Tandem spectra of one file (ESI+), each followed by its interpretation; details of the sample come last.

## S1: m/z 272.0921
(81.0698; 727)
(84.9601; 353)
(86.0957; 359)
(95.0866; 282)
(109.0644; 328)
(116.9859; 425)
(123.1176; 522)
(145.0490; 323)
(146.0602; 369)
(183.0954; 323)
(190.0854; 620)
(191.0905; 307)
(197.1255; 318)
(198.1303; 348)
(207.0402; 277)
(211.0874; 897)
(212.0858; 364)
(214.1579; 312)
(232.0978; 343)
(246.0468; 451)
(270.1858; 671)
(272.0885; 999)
The ion is C13H15NNaO4+. This ion alone may not settle the call. RT 24.4 min.

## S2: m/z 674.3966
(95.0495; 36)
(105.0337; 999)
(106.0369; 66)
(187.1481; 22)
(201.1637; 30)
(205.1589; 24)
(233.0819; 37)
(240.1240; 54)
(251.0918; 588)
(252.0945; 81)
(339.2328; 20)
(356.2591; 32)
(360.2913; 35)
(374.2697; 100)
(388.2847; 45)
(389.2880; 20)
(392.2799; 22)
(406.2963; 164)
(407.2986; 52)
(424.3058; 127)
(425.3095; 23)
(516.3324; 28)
Best ion formula, uncertain: C37H56NO10+. (p = 0.59). RT 24.3 min.
Annotated peaks: 105.0337 = C7H5O+; 240.1240 = C12H18NO4+; 251.0918 = C13H15O5+; 374.2697 = C23H36NO3+; 388.2847 = C24H38NO3+; 406.2963 = C24H40NO4+; 424.3058 = C24H42NO5+

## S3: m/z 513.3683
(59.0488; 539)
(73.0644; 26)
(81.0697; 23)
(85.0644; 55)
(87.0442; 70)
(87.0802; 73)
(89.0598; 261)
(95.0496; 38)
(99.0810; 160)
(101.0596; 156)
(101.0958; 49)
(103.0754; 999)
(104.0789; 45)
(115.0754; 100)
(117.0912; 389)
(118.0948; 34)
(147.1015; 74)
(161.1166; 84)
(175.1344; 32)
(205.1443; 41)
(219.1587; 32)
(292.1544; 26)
Best ion formula, uncertain: C25H53O10+. This ion alone may not settle the call. (p = 0.81). RT 24.2 min.
Annotated peaks: 59.0488 = C3H7O+; 85.0644 = C5H9O+; 87.0442 = C4H7O2+; 87.0802 = C5H11O+; 89.0598 = C4H9O2+; 99.0810 = C6H11O+; 101.0596 = C5H9O2+; 101.0958 = C6H13O+; 103.0754 = C5H11O2+; 115.0754 = C6H11O2+; 117.0912 = C6H13O2+; 147.1015 = C7H15O3+; 161.1166 = C8H17O3+; 205.1443 = C10H21O4+

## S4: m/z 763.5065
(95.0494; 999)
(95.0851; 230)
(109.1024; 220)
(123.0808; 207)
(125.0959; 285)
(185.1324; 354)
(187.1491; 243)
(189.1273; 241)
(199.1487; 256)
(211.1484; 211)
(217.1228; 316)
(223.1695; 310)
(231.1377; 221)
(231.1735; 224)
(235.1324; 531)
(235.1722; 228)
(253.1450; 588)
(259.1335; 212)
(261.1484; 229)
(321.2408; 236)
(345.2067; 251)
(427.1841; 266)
Low-mass fragments fit 95.0851 C7H11+. RT 24.5 min.

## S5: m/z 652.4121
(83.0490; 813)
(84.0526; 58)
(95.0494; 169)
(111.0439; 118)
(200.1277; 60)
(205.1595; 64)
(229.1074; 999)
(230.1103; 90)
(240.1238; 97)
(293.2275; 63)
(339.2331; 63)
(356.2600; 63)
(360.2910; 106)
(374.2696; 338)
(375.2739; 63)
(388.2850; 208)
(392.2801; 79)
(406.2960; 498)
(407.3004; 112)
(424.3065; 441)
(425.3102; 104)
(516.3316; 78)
Formula candidates: C35H58NO10+ (100% of fragment height). RT 24.4 min.

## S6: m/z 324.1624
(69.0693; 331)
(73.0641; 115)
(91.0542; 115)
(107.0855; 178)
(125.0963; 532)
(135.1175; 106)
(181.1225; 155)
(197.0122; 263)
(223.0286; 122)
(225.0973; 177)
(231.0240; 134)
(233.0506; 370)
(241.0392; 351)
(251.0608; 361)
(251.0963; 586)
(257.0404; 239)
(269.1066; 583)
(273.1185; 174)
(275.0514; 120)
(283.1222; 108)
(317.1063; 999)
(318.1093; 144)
Low-mass fragments fit 135.1175 C10H15+, 107.0855 C8H11+, 91.0542 C7H7+, 69.0693 C5H9+. RT 24.0 min.

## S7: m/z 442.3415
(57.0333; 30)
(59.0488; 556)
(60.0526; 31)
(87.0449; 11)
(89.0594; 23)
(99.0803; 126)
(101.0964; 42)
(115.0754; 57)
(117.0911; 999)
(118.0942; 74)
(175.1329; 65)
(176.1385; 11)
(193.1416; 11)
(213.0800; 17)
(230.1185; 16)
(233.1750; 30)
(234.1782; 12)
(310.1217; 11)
[M+NH4]+ of C21H44O8, probably PPG (7), CC(O)COC(C)COC(C)COC(C)COC(C)COC(C)COC(C)CO. Class: Organooxygen compounds. (p = 0.84). RT 24.3 min.
Annotated peaks: 59.0488 = C3H7O+; 99.0803 = C6H11O+; 101.0964 = C6H13O+; 115.0754 = C6H11O2+; 117.0911 = C6H13O2+; 175.1329 = C9H19O3+
Ranked candidates for C21H44O8 [M+NH4]+: PPG (7), CC(O)COC(C)COC(C)COC(C)COC(C)COC(C)COC(C)CO (84%); CC(O)COCC(C)OCC(C)OCC(C)OCC(C)OCC(C)OCC(C)O (3%); not listed (13%)

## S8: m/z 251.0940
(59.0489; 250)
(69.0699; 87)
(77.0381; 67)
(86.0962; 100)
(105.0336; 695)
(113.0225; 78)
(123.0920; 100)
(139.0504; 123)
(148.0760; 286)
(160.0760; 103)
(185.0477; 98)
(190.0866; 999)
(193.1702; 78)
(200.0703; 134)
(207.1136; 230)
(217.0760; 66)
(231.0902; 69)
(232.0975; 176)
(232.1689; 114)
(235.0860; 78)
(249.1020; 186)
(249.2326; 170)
Mass differences fit C6H10O4 to 105.0336. Low-mass fragments fit 123.0920 C7H11N2+, 86.0962 C5H12N+, 77.0381 C6H5+, 69.0699 C5H9+, 59.0489 C3H7O+. RT 24.3 min.

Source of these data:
Organism or sample type: Nocardia
MS platform: maXis
Preparation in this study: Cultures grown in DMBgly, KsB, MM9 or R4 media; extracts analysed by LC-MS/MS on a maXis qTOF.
Strain: IFM0406
Medium: MM9
Data set: Dataset Creation from GNPS Molcular Networking - Pseudomonas, streptomycetes, and Nocardia spp.
